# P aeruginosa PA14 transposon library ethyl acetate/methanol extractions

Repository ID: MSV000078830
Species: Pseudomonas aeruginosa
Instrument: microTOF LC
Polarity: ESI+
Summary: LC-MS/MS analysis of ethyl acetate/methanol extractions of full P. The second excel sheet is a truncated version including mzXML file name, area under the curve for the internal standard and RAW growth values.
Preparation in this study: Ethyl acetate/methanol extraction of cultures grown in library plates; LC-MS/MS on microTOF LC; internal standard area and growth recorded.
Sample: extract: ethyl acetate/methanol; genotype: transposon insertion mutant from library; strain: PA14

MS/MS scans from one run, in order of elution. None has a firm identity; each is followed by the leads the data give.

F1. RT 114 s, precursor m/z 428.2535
358.1779; 5%
353.1891; 6%
319.1906; 5%
314.1710; 15% [C14H24N3O5+]
245.1339; 7%
244.1291; 100% [C10H18N3O4+]
233.0761; 4% [C8H13N2O6+]
227.1064; 16% [C15H15O2+]
225.1287; 4% [C16H17O+]
217.1115; 12%
199.1105; 6% [C14H15O+]
198.1224; 5% [C9H16N3O2+]
183.1492; 8% [C10H19N2O+]
181.0994; 5% [C14H13+]
169.1238; 4% [C10H17O2+]
158.1425; 5%
157.1351; 15% [C8H17N2O+]
147.0783; 32%
130.0479; 8%
115.0871; 8% [C5H11N2O+]
101.0686; 5%
70.0638; 9% [C4H8N+]
Identity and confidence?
C19H34N5O6+; most likely C19H33N5O6 as [M+H]+. No structure assigned. Class: Polypeptides. A better scan would help confirm this. Confidence 0.87.
Ranked candidates for C19H33N5O6 [M+H]+: CCC(C)C(NC(=O)C(C)N)C(=O)N1CCCC1C(=O)NC(CCC(N)=O)C(=O)O (in silico): 11%; CC(C)CC(NC(=O)C(C)N)C(=O)N1CCCC1C(=O)NC(CCC(N)=O)C(=O)O (in silico): 7%; none of these: 82%

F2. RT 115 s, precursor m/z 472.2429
455.2409; 21%
454.2277; 51% [C20H32N5O7+]
356.1657; 12%
355.1655; 64%
344.1773; 16% [C10H26N5O8+]
338.1382; 12%
337.1559; 10%
302.1673; 10% [C8H24N5O7+]
261.1184; 15% [C9H17N4O5+]
229.1204; 38%
227.1092; 16% [C15H15O2+]
210.1144; 12%
209.0927; 55% [C10H13N2O3+]
208.1095; 89%
199.1074; 25% [C9H15N2O3+]
184.1125; 13% [C13H14N+]
183.1139; 43% [C9H15N2O2+]
181.0983; 100% [C9H13N2O2+]
180.1133; 46% [C9H14N3O+]
173.0925; 12% [C7H13N2O3+]
84.0454; 18% [C4H6NO+]
70.0611; 11%
Best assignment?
C20H34N5O8+; most likely C20H33N5O8 as [M+H]+. No structure assigned. A better scan would help confirm this. Confidence 0.85.

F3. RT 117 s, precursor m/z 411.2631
345.1378; 4%
299.0658; 4%
268.1622; 4%
245.1214; 4%
244.1285; 84% [C10H18N3O4+]
236.0165; 4%
227.1069; 16%
215.1354; 6%
214.1309; 24%
213.1225; 100% [C10H17N2O3+]
199.1164; 5%
171.1501; 19% [C9H19N2O+]
148.0800; 4%
147.0762; 33% [C5H11N2O3+]
143.1204; 17%
130.0498; 14% [C5H8NO3+]
129.0775; 4% [C4H9N4O+]
119.0340; 4%
116.0712; 19% [C5H10NO2+]
112.0396; 4%
72.0814; 7% [C4H10N+]
70.0648; 7% [C4H8N+]
Identity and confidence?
[M+H]+ of C20H34N4O5; a weak lead is CC(C)C(N)C(=O)NC(C(=O)N1CCCC1C(=O)N1CCCC1C(=O)O)C(C)C or something close to it. A better scan would help confirm this. Confidence 0.57.
Ranked candidates for C20H34N4O5 [M+H]+: CC(C)C(N)C(=O)NC(C(=O)N1CCCC1C(=O)N1CCCC1C(=O)O)C(C)C: 57%; none of these: 43%

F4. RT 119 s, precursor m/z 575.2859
429.2055; 14%
428.2121; 100%
344.1825; 16%
331.1594; 48%
326.1751; 11% [C20H24NO3+]
323.1682; 13%
314.1349; 11%
246.1387; 17%
245.1323; 64% [C19H17+]
244.1304; 28%
229.1539; 11% [C11H21N2O3+]
226.1210; 43%
218.1373; 25%
217.1345; 95% [C13H17N2O+]
213.1223; 16% [C10H17N2O3+]
198.1214; 27%
195.1235; 14%
152.0622; 11%
132.1024; 12% [C6H14NO2+]
129.1031; 18% [C6H13N2O+]
121.0873; 17% [C5H13O3+]
120.0811; 18% [C8H10N+]
What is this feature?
[M+H]+ of C27H38N6O8; a weak lead is NC(=O)CCC(NC(=O)C1CCCN1C(=O)C1CCCN1C(=O)C(N)Cc1ccccc1)C(=O)NC(CO)C(=O)O or something close to it. Class: Polypeptides. A better scan would help confirm this. Confidence 0.69.
Ranked candidates for C27H38N6O8 [M+H]+: NC(=O)CCC(NC(=O)C1CCCN1C(=O)C1CCCN1C(=O)C(N)Cc1ccccc1)C(=O)NC(CO)C(=O)O: 69%; none of these: 31%

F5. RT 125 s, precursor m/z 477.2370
378.1287; 10% [C14H24N3O7S+]
369.2184; 6%
261.1325; 7%
249.0941; 12%
244.0850; 6%
237.1245; 8%
230.1583; 21%
229.1555; 100% [C11H21N2O3+]
221.1018; 10%
214.0525; 23% [C9H12NO3S+]
199.1109; 6% [C14H15O+]
169.1350; 10% [C9H17N2O+]
169.0661; 8%
168.0662; 16% [C8H10NO3+]
167.0772; 9%
157.0987; 14% [C7H13N2O2+]
151.0627; 27%
150.0599; 24% [C5H12NO2S+]
139.0766; 6% [C8H11O2+]
127.0939; 8%
70.0642; 9% [C4H8N+]
69.0300; 6%
What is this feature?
C20H37N4O7S+; most likely C20H36N4O7S as [M+H]+. No structure assigned. A better scan would help confirm this. Confidence 0.80.
Ranked candidates for C20H36N4O7S [M+H]+: CCC(C)C(NC(=O)C1CCCN1C(=O)C(CCS(C)=O)NC(=O)C(N)C(C)O)C(=O)O (in silico): 7%; CC(C)CC(NC(=O)C1CCCN1C(=O)C(CCS(C)=O)NC(=O)C(N)C(C)O)C(=O)O (in silico): 3%; none of these: 90%

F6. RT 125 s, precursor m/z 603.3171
504.2491; 4%
461.2358; 3%
441.2290; 6%
407.1928; 10%
360.1953; 3%
326.1728; 4%
303.1143; 3%
261.1251; 16%
246.1202; 4% [C8H16N5O4+]
245.1379; 7%
244.1279; 100%
233.1346; 7%
227.1048; 6%
217.0913; 3%
216.0977; 4% [C8H14N3O4+]
198.1332; 3%
197.1301; 14%
169.1337; 14% [C9H17N2O+]
149.0903; 3%
147.0765; 8% [C5H11N2O3+]
136.0801; 4%
116.0695; 3%
What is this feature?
Ion formula probably C29H43N6O8+. Confidence 0.56.
Ranked candidates for C29H42N6O8 [M+H]+: CC(C)C(N)C(=O)N1CCCC1C(=O)NC(Cc1ccc(O)cc1)C(=O)N1CCCC1C(=O)NC(CCC(N)=O)C(=O)O: 32%; none of these: 68%

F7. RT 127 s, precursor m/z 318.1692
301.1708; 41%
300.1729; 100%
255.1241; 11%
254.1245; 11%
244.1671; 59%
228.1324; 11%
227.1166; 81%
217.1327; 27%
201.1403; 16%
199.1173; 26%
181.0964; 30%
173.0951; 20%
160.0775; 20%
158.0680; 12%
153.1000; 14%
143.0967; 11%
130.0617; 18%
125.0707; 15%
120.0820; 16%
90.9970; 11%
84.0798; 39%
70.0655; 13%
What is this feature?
Ion formula probably C18H24NO4+. A better scan would help confirm this.

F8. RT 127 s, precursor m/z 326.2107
310.1122; 14%
286.1790; 13% [C13H24N3O4+]
276.1742; 44%
272.1377; 14%
229.1535; 41% [C11H21N2O3+]
214.1187; 20% [C9H16N3O3+]
213.1239; 100% [C10H17N2O3+]
211.1579; 18%
209.7545; 15%
199.1076; 15% [C9H15N2O3+]
186.1610; 17% [C9H20N3O+]
185.1663; 82% [C10H21N2O+]
183.1413; 29%
172.0451; 18%
146.0242; 13%
136.0555; 13%
131.0695; 21% [C6H11O3+]
116.0709; 89% [C5H10NO2+]
98.0605; 17% [C5H8NO+]
86.0963; 65% [C5H12N+]
71.0678; 13%
70.0612; 40%
What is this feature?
C16H28N3O4+; most likely C16H27N3O4 as [M+H]+. No structure assigned. A better scan would help confirm this. Confidence 0.71.
Ranked candidates for C16H27N3O4 [M+H]+: Ile-Pro-Pro, CCC(C)C(N)C(=O)N1CCCC1C(=O)N1CCCC1C(=O)O: 29%; Leu-Pro-Pro, CC(C)CC(N)C(=O)N1CCCC1C(=O)N1CCCC1C(=O)O: 26%; none of these: 45%

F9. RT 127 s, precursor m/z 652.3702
635.3613; 5%
634.3536; 12% [C30H48N7O8+]
427.2486; 3%
419.2286; 9%
340.2038; 5%
339.2012; 17%
323.1752; 5% [C20H23N2O2+]
322.1781; 15%
321.1876; 4%
316.1738; 3%
315.1764; 18%
314.1722; 100%
296.1643; 7%
294.1813; 3%
276.1684; 5%
226.1204; 6%
218.1252; 3%
217.1189; 33%
211.1485; 3%
209.0981; 5%
208.1088; 20% [C10H14N3O2+]
181.0947; 5%
Best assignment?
C30H50N7O9+; most likely C30H49N7O9 as [M+H]+. No structure assigned. Class: Polypeptides. Confidence 0.89.
Ranked candidates for C30H49N7O9 [M+H]+: CC(C)CC(NC(=O)C1CCCN1C(=O)C(N)CCC(N)=O)C(=O)N1CCCC1C(=O)N1CCCC1C(=O)NC(C(=O)O)C(C)O (in silico): 13%; none of these: 87%

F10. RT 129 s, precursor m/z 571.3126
430.0931; 12%
428.2210; 13% [C23H30N3O5+]
346.1334; 11% [C12H20N5O7+]
331.1617; 13%
329.1750; 12%
313.6916; 9%
267.1404; 10%
266.1412; 15%
244.1362; 11%
243.1351; 34%
231.1136; 12% [C13H15N2O2+]
230.1146; 100% [C9H16N3O4+]
228.1130; 10% [C13H14N3O+]
227.1068; 9% [C15H15O2+]
217.1241; 10% [C14H17O2+]
215.1429; 42% [C15H19O+]
213.0945; 26%
203.1000; 10%
198.1315; 9%
197.1348; 16%
183.1098; 10% [C4H15N4O4+]
167.0827; 19% [C8H11N2O2+]
What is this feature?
C25H43N6O9+; most likely C25H42N6O9 as [M+H]+. No structure assigned. A better scan would help confirm this. Confidence 0.89.
Ranked candidates for C25H42N6O9 [M+H]+: CCC(C)C(NC(=O)C(N)CCC(=O)O)C(=O)NC(C(=O)N1CCCC1C(=O)NC(CC(N)=O)C(=O)O)C(C)C: 40%; none of these: 60%

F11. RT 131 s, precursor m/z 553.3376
553.3372; 2% [C26H45N6O7+ (precursor)]
440.2530; 2%
407.2581; 5%
343.1930; 3%
327.1625; 4%
310.2167; 5% [C21H28NO+]
292.1961; 4%
245.1346; 14%
244.1293; 100% [C10H18N3O4+]
230.1182; 3%
229.1556; 6% [C11H21N2O3+]
227.1048; 6%
226.1149; 3%
212.1055; 12%
211.1439; 21% [C11H19N2O2+]
197.1299; 5% [C10H17N2O2+]
183.1530; 11%
169.1356; 2%
155.1510; 3%
147.0777; 12% [C5H11N2O3+]
98.0591; 2%
70.0689; 2%
Best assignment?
[M+H]+ of C26H44N6O7; a weak lead is CC(C)CC(N)C(=O)N1CCCC1C(=O)NC(C(=O)N1CCCC1C(=O)NC(CCC(N)=O)C(=O)O)C(C)C or something close to it. Confidence 0.51.
Ranked candidates for C26H44N6O7 [M+H]+: CC(C)CC(N)C(=O)N1CCCC1C(=O)NC(C(=O)N1CCCC1C(=O)NC(CCC(N)=O)C(=O)O)C(C)C: 51%; CCC(C)C(N)C(=O)N1CCCC1C(=O)NC(C(=O)N1CCCC1C(=O)NC(CCC(N)=O)C(=O)O)C(C)C (in silico): 7%; none of these: 42%

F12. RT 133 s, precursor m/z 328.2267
323.1772; 7%
230.1559; 16%
229.1548; 100% [C11H21N2O3+]
216.1497; 4%
215.1376; 23% [C10H19N2O3+]
213.1256; 8%
208.1070; 8%
197.0866; 4%
190.0245; 4%
185.1626; 8% [C10H21N2O+]
184.1514; 6%
183.1481; 18% [C10H19N2O+]
176.0400; 4%
170.1331; 4%
169.1403; 10%
146.0239; 13%
129.1064; 4%
116.0721; 6% [C5H10NO2+]
98.0603; 7% [C5H8NO+]
86.0971; 12% [C5H12N+]
71.0701; 4%
70.0728; 4%
Identity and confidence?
Ion formula probably C16H30N3O4+. A better scan would help confirm this. Confidence 0.77.
Ranked candidates for C16H29N3O4 [M+H]+: Ile-Pro-Val, CCC(C)C(N)C(=O)N1CCCC1C(=O)NC(C(=O)O)C(C)C: 15%; CCC(C)C(NC(=O)C1CCCN1C(=O)C(N)C(C)C)C(=O)O: 6%; Leu-Pro-Val, CC(C)CC(N)C(=O)N1CCCC1C(=O)NC(C(=O)O)C(C)C: 4%; none of these: 75%

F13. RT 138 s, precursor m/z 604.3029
604.3021; 20% [C29H42N5O9+ (precursor)]
491.2413; 12% [C25H35N2O8+]
490.2403; 19%
489.2313; 65% [C24H33N4O7+]
461.2348; 25% [C23H33N4O6+]
441.2382; 26%
360.1960; 47%
327.1784; 20%
326.1713; 100%
314.1739; 16%
293.1099; 17%
262.1267; 24%
261.1256; 90%
245.1172; 20% [C15H17O3+]
234.1347; 13%
233.1302; 70%
229.1252; 21%
227.1058; 89% [C15H15O2+]
197.1305; 46%
169.1340; 62% [C9H17N2O+]
136.0756; 40% [C8H10NO+]
116.0745; 21%
What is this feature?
Likely beta-casochemotide-1, CC(C)C(NC(=O)C1CCCN1C(=O)C(N)Cc1ccc(O)cc1)C(=O)NC(CCC(=O)O)C(=O)N1CCCC1C(=O)O or a close isomer (C29H41N5O9, [M+H]+). Class: Polypeptides. Confidence 0.73.
Ranked candidates for C29H41N5O9 [M+H]+: beta-casochemotide-1, CC(C)C(NC(=O)C1CCCN1C(=O)C(N)Cc1ccc(O)cc1)C(=O)NC(CCC(=O)O)C(=O)N1CCCC1C(=O)O: 73%; none of these: 27%

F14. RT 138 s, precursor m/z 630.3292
630.3292; 13% [C30H44N7O8+ (precursor)]
588.2228; 7%
465.7119; 7%
415.2168; 9% [C18H31N4O7+]
412.7298; 8%
391.1912; 10%
369.1967; 8% [C13H29N4O8+]
302.1377; 12%
277.1181; 9%
257.1608; 7% [C11H21N4O3+]
245.1285; 19% [C14H17N2O2+]
244.1299; 100%
240.1412; 16%
229.1411; 7%
227.0987; 12% [C5H15N4O6+]
215.1424; 11% [C15H19O+]
213.1277; 7% [C15H17O+]
155.1270; 6%
153.1013; 8% [C8H13N2O+]
147.0761; 11% [C5H11N2O3+]
129.1029; 10% [C6H13N2O+]
124.0793; 6%
Annotation?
C30H44N7O8+; most likely C30H43N7O8 as [M+H]+. No structure assigned. Class: Polypeptides. A better scan would help confirm this. Confidence 0.90.
Ranked candidates for C30H43N7O8 [M+H]+: NCCCCC(NC(=O)C1CCC(=O)N1)C(=O)NC(Cc1ccccc1)C(=O)N1CCCC1C(=O)NC(CCC(N)=O)C(=O)O (in silico): 18%; none of these: 82%

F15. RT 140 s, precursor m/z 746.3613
683.3636; 14%
682.3549; 31%
504.2119; 4%
503.1918; 6%
489.2844; 4%
488.2885; 13%
475.1986; 10%
356.1307; 5%
348.6991; 4%
292.1178; 4%
259.0771; 18%
256.1601; 5%
245.1526; 11%
244.1669; 100%
227.1035; 4%
226.1569; 15%
217.1350; 50%
216.1457; 5% [C8H18N5O2+]
195.0854; 6%
147.1138; 8% [C6H15N2O2+]
130.0859; 5% [C6H12NO2+]
70.0664; 7% [C4H8N+]
Which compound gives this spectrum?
C35H52N7O9S+; most likely C35H51N7O9S as [M+H]+. No structure assigned. Class: Polypeptides. Confidence 0.88.
Ranked candidates for C35H51N7O9S [M+H]+: CS(=O)CCC(NC(=O)C1CCC(=O)N1)C(=O)N1CCCC1C(=O)NC(Cc1ccccc1)C(=O)N1CCCC1C(=O)NC(CCCCN)C(=O)O (in silico): 22%; none of these: 78%

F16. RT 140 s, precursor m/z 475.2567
360.1886; 15% [C19H26N3O4+]
359.1554; 11%
280.1376; 11%
279.1321; 49%
273.1008; 12% [C13H13N4O3+]
262.1255; 22% [C11H20NO6+]
261.1273; 75% [C19H17O+]
250.0959; 11% [C15H12N3O+]
241.0862; 12% [C15H13O3+]
234.1318; 21%
233.1312; 100% [C18H17+]
229.1545; 35% [C11H21N2O3+]
213.1250; 11%
198.1312; 18%
197.1269; 75% [C10H17N2O2+]
192.1214; 12%
173.0840; 11%
169.1375; 53%
149.1288; 16% [C6H17N2O2+]
136.0734; 15%
116.0730; 17%
70.0615; 21%
Best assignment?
C24H35N4O6+; most likely C24H34N4O6 as [M+H]+. No structure assigned. Class: Polypeptides. A better scan would help confirm this. Confidence 0.90.
Ranked candidates for C24H34N4O6 [M+H]+: CC(C)C(N)C(=O)N1CCCC1C(=O)NC(Cc1ccc(O)cc1)C(=O)N1CCCC1C(=O)O (in silico): 15%; none of these: 85%

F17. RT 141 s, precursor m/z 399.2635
397.1590; 4%
375.2122; 4%
317.1097; 4%
290.2144; 4%
290.1167; 5%
244.0744; 4%
230.1579; 13%
229.1555; 100% [C11H21N2O3+]
227.1221; 4%
223.1245; 6%
215.1409; 5%
209.1360; 4%
204.1424; 4%
195.0746; 4%
183.1360; 5%
170.0616; 4%
167.1154; 6% [C4H15N4O3+]
156.0970; 7%
151.0889; 4%
143.1179; 9% [C7H15N2O+]
138.1307; 4%
70.0642; 12% [C4H8N+]
Which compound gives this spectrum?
Ion formula probably C19H35N4O5+. Confidence 0.58.
Ranked candidates for C19H34N4O5 [M+H]+: CCC(C)C(NC(=O)C1CCCN1C(=O)C(NC(=O)C(C)N)C(C)C)C(=O)O: 14%; CCC(C)C(NC(=O)C1CCCN1C(=O)C(NC(=O)CN)C(C)CC)C(=O)O (in silico): 5%; none of these: 81%

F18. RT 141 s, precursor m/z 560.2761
489.2323; 3%
393.1837; 6%
392.1820; 12%
360.1930; 3%
316.1659; 12%
314.1560; 4%
298.1570; 6%
288.1721; 3%
263.1360; 5%
247.1212; 3%
246.1174; 18%
245.1164; 100% [C15H17O3+]
244.1313; 4%
229.1490; 2%
217.1326; 11% [C13H17N2O+]
173.1259; 2%
170.0963; 5% [C12H12N+]
169.0973; 41% [C8H13N2O2+]
148.0594; 5% [C5H10NO4+]
141.1022; 17% [C7H13N2O+]
120.0807; 6% [C8H10N+]
70.0640; 7% [C4H8N+]
Identity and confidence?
Likely CC(N)C(=O)N1CCCC1C(=O)NC(Cc1ccccc1)C(=O)N1CCCC1C(=O)NC(CCC(=O)O)C(=O)O or a close isomer (C27H37N5O8, [M+H]+). Class: Polypeptides. Confidence 0.76.
Ranked candidates for C27H37N5O8 [M+H]+: CC(N)C(=O)N1CCCC1C(=O)NC(Cc1ccccc1)C(=O)N1CCCC1C(=O)NC(CCC(=O)O)C(=O)O: 76%; none of these: 24%

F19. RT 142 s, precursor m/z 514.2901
422.2107; 11%
416.2205; 28% [C22H30N3O5+]
415.2240; 35%
397.2153; 11%
383.1859; 20%
341.1819; 21%
295.3513; 11%
284.1216; 62%
257.1302; 12%
254.1493; 16% [C12H20N3O3+]
243.1368; 45% [C16H19O2+]
230.1525; 12%
229.1531; 100% [C11H21N2O3+]
227.1093; 12%
215.1395; 10% [C10H19N2O3+]
187.0706; 11% [C7H11N2O4+]
183.1464; 11%
176.9798; 12% [C3HN2O7+]
169.1331; 19% [C9H17N2O+]
159.0735; 25%
156.0769; 10% [C6H10N3O2+]
155.0839; 43% [C12H11+]
Best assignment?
C23H40N5O8+; most likely C23H39N5O8 as [M+H]+. No structure assigned. A better scan would help confirm this. Confidence 0.89.

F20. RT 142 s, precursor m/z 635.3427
427.2493; 13%
419.2338; 9%
391.2322; 14%
361.1801; 7%
342.1891; 9%
341.1850; 18%
328.1763; 8%
326.1685; 7%
315.1742; 20%
314.1723; 100%
297.1835; 7%
296.1570; 26%
295.1811; 10% [C19H23N2O+]
251.1049; 8%
229.1562; 13%
217.1174; 59%
215.1424; 14% [C15H19O+]
213.0873; 8%
211.1427; 19%
191.1155; 7%
181.0917; 7% [C4H13N4O4+]
70.0610; 8%
Which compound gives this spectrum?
C30H47N6O9+; most likely C30H46N6O9 as [M+H]+. No structure assigned. A better scan would help confirm this. Confidence 0.70.

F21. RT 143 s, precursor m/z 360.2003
294.1823; 2%
230.1568; 15%
229.1552; 100% [C11H21N2O3+]
201.1089; 3%
183.1492; 8% [C10H19N2O+]
181.0975; 7% [C9H13N2O2+]
153.1001; 5%
104.0541; 12% [C4H10NS+]
98.0620; 2%
70.0632; 5% [C4H8N+]
What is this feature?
Ion formula probably C16H30N3O4S+. A better scan would help confirm this. Confidence 0.54.
Ranked candidates for C16H29N3O4S [M+H]+: Met-Pro-Ile, CCC(C)C(NC(=O)C1CCCN1C(=O)C(N)CCSC)C(=O)O: 15%; CSCCC(N)C(=O)N1CCC(C(=O)NC(C(=O)O)C(C)C)CC1: 9%; Met-Pro-Leu, CSCCC(N)C(=O)N1CCCC1C(=O)NC(CC(C)C)C(=O)O: 5%; none of these: 71%

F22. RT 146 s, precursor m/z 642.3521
473.2377; 21%
472.2389; 77%
455.2098; 13%
415.2068; 7%
412.1732; 7% [C18H26N3O8+]
375.1885; 16%
357.1737; 21%
355.1618; 58%
341.1754; 8%
300.1507; 8%
285.1896; 7%
253.1290; 6%
241.0781; 15%
229.1227; 11% [C15H17O2+]
227.1174; 11% [C14H15N2O+]
226.1217; 100% [C15H16NO+]
212.1043; 18%
199.1283; 6%
198.1250; 17%
143.1169; 7% [C7H15N2O+]
115.0849; 8%
70.0601; 7%
Annotation?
Ion formula probably C28H48N7O10+. A better scan would help confirm this. Confidence 0.70.
